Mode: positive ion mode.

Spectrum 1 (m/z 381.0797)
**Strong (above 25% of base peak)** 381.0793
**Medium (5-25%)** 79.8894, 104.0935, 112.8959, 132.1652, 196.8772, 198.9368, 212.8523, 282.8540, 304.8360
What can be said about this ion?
Likely inorganic or metal-containing ion. A better scan would help confirm this. (p = 0.78). RT = 0.3 min

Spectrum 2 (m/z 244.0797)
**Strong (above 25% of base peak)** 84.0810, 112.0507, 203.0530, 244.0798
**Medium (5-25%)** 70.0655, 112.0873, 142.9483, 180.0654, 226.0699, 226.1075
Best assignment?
Tentative composition C8H15NNaO6+. A better scan would help confirm this. RT = 0.3 min

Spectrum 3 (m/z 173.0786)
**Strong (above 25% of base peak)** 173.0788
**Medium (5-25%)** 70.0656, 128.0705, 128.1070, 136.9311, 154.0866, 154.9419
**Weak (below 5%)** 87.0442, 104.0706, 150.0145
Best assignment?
Likely inorganic or metal-containing ion. A better scan would help confirm this. (p = 0.78). RT = 0.4 min

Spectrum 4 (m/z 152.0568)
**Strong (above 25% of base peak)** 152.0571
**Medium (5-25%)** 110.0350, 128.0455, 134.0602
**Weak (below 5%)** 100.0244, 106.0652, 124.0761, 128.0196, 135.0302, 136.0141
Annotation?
Composition C5H6N5O+; not identified further. RT = 0.3 min

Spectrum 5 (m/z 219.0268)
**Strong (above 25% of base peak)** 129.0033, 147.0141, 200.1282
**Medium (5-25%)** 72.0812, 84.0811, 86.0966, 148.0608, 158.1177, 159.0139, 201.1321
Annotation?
No formula scored well. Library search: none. RT = 0.3 min

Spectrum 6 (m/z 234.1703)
**Strong (above 25% of base peak)** 172.9525, 190.9633, 216.1596 [C11H22NO3+], 234.1704 [precursor]
**Medium (5-25%)** 86.0966 [C5H12N+], 101.0598 [C5H9O2+], 118.0864 [C5H12NO2+], 154.9417, 198.1493 [C11H20NO2+], 216.1244
What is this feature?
C11H24NO4+; most likely C11H23NO4 as [M+H]+. No structure assigned. (p = 0.72). RT = 0.4 min

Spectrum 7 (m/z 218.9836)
**Strong (above 25% of base peak)** 218.9841 [precursor]
**Medium (5-25%)** 190.9890 [C6H4N2NaO2S+], 200.9731
**Weak (below 5%)** 84.0811, 84.9598, 129.0035, 134.9989 [C4H4N2NaS+], 147.0141, 162.9941 [C5H4N2NaOS+], 191.9901
Which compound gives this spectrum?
Tentative composition C7H4N2NaO3S+. The call may need more than this one scan. (p = 0.69). RT = 0.2 min

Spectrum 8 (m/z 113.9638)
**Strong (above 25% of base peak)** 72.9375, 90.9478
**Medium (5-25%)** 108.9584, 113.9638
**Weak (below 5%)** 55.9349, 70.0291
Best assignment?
Likely iron adduct ion: FeC2H4NO+. (p = 0.97). RT = 0.5 min

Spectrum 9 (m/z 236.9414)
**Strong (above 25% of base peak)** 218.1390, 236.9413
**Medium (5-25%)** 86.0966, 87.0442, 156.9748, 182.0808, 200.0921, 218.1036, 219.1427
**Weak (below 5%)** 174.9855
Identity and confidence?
Likely inorganic or metal-containing ion. A better scan would help confirm this. (p = 0.78). RT = 0.3 min

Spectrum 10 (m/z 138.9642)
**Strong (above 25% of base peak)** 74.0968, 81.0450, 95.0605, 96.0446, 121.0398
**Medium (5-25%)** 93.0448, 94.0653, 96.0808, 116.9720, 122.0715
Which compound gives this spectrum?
No formula scored well. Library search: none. RT = 0.3 min

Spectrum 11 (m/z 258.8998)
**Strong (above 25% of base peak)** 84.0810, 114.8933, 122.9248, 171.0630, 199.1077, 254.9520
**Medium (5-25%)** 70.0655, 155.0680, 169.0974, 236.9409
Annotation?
No formula scored well. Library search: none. RT = 0.3 min

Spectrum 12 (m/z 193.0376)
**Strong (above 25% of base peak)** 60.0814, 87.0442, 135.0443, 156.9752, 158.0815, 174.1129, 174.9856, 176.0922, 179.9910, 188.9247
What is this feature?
Composition C7H10KN2O2+; not identified further. This ion alone may not settle the call. RT = 0.3 min

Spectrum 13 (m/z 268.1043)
**Strong (above 25% of base peak)** 136.0620 [C5H6N5+ protonated adenine]
**Medium (5-25%)** 150.0552 [C8H8NO2+], 268.1037 [precursor]
Best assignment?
[M+H]+ of C10H13N5O4, probably Adenosine, Nc1ncnc2c1ncn2C1OC(CO)C(O)C1O. (p = 0.76). RT = 0.4 min.
Possible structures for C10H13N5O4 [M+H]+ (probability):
- Adenosine, Nc1ncnc2c1ncn2C1OC(CO)C(O)C1O: 76%
- none of these: 24%

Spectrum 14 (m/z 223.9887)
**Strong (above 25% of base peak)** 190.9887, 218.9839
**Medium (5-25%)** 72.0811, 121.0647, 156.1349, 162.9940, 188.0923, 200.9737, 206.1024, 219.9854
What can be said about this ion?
Likely metal adduct ion. (p = 0.58). RT = 0.3 min

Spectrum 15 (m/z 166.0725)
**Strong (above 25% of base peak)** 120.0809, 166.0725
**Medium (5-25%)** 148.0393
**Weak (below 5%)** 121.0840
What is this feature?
Tentative composition C6H8N5O+. Some main peaks are unassigned, so the spectrum may be mixed. RT = 0.5 min

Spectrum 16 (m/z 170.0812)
**Strong (above 25% of base peak)** 152.0708 [C8H10NO2+], 170.0812 [precursor]
**Medium (5-25%)** 134.0602 [C8H8NO+]
**Weak (below 5%)** 153.0751
Identity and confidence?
[M+H]+ of C8H11NO3, probably pyridoxine, Cc1ncc(CO)c(CO)c1O. (p = 0.80). RT = 0.4 min.
Possible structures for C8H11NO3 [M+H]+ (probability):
- pyridoxine, Cc1ncc(CO)c(CO)c1O: 80%
- none of these: 20%

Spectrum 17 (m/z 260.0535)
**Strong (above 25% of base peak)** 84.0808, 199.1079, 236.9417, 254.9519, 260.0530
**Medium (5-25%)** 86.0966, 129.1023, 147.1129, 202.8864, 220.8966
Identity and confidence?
No formula scored well. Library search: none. RT = 0.3 min

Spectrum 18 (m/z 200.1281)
**Strong (above 25% of base peak)** 200.1281 [precursor]
**Medium (5-25%)** 70.0655 [C4H8N+], 84.0808 [C5H10N+], 98.0966 [C6H12N+], 128.0708 [C6H10NO2+], 154.0862 [C8H12NO2+], 154.1228 [C9H16NO+], 181.0972, 182.0453, 182.1173 [C10H16NO2+]
Identity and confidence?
Composition C10H18NO3+; not identified further. (p = 0.99). RT = 0.4 min

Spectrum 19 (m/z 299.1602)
**Strong (above 25% of base peak)** 299.1604 [precursor]
**Medium (5-25%)** 101.0599 [C5H9O2+], 130.0861 [C6H12NO2+], 136.0619, 152.0570, 166.0721 [C5H12NO5+], 181.0978 [C9H13N2O2+], 182.1176 [C10H16NO2+], 199.1080 [C9H15N2O3+], 281.1513
Annotation?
Tentative composition C14H23N2O5+. (p = 0.65). RT = 0.4 min

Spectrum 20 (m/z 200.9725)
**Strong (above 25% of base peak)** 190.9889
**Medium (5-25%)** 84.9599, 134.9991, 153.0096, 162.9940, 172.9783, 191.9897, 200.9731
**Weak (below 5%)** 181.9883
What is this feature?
Likely magnesium adduct ion: MgC8H3NO2S+. (p = 0.62). RT = 0.2 min

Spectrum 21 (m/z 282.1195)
**Strong (above 25% of base peak)** 150.0774 [C6H8N5+], 246.0976
**Medium (5-25%)** 107.0492 [C7H7O+], 116.0708 [C5H10NO2+], 121.0648 [C8H9O+], 132.0655 [C5H10NO3+], 136.0759 [C8H10NO+], 182.0815 [C9H12NO3+], 228.0869, 264.1077
Identity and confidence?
Tentative composition C11H16N5O4+. (p = 0.66). RT = 0.4 min

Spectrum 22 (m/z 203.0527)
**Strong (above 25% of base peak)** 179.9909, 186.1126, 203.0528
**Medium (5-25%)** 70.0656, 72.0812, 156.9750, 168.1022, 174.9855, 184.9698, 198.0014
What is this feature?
No formula scored well. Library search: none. RT = 0.3 min

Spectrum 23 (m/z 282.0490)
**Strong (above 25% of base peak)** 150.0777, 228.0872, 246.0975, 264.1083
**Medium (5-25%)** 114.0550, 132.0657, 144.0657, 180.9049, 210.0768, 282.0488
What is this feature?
Small ions: 150.0777 C6H8N5+, 144.0657 C6H10NO3+, 132.0657 C5H10NO3+, 114.0550 C5H8NO2+. No formula scored well. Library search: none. RT = 0.3 min

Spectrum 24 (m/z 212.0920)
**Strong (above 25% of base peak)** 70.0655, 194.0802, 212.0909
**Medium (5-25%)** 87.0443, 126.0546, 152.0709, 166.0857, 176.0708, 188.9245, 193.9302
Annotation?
C10H14NO4+; most likely C10H13NO4 as [M+H]+. No structure assigned. RT = 0.4 min

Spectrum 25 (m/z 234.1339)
**Strong (above 25% of base peak)** 172.9524, 216.1233 [C10H18NO4+], 234.1339 [precursor]
**Medium (5-25%)** 72.0812 [C4H10N+], 84.0809 [C5H10N+], 86.0967 [C5H12N+], 154.9418, 190.9631, 198.1124 [C10H16NO3+], 216.0905
Identity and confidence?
C10H20NO5+; most likely C10H19NO5 as [M+H]+. No structure assigned. (p = 0.88). RT = 0.3 min

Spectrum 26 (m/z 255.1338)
**Strong (above 25% of base peak)** 255.1339 [precursor]
**Medium (5-25%)** 70.0655 [C4H8N+], 87.0443 [C4H7O2+], 101.0599 [C5H9O2+], 155.0821 [C7H11N2O2+], 169.0973 [C8H13N2O2+], 172.9528, 195.0647 [C10H11O4+], 236.1292, 236.9419
Best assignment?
Composition C12H19N2O4+; not identified further. A better scan would help confirm this. (p = 0.95). RT = 0.4 min

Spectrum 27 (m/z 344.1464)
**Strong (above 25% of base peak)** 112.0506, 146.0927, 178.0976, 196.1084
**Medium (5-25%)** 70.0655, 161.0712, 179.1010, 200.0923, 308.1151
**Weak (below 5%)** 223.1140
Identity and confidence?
Small ions: 146.0927 C5H12N3O2+, 112.0506 C4H6N3O+, 70.0655 C4H8N+. Formula candidates: C15H26N3O2S2+ 0.47. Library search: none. RT = 0.4 min

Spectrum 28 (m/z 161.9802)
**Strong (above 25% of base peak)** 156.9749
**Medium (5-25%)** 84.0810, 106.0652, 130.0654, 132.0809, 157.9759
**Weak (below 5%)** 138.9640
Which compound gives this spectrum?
No formula scored well. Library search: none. RT = 0.3 min

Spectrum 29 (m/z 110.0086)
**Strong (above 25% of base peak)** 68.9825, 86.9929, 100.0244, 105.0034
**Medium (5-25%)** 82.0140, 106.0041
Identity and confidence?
Likely magnesium adduct ion: MgC3H4NO2+. (p = 0.96). RT = 0.2 min

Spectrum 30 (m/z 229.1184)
**Strong (above 25% of base peak)** 229.1185 [precursor]
**Medium (5-25%)** 70.0653 [C4H8N+], 72.0811 [C4H10N+], 84.0445 [C4H6NO+], 84.0811 [C5H10N+], 86.0966 [C5H12N+], 182.1174, 183.1119, 193.0973 [C10H13N2O2+], 211.1082 [C10H15N2O3+]
Best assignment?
Composition C10H17N2O4+; not identified further. (p = 1.00). RT = 0.4 min

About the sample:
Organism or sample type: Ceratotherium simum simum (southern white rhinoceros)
MS platform: Q Exactive
Run details: method: C18 reverse phase, positive ESI, Q Exactive; sex: female; material: feces; latitude and longitude as deposited: 32.88 N, 117.23 W; extract: methanol-water (1:1); health: healthy; setting: zoo
Dataset: SD Zoo - Rhino fecal samples 2019
Accession: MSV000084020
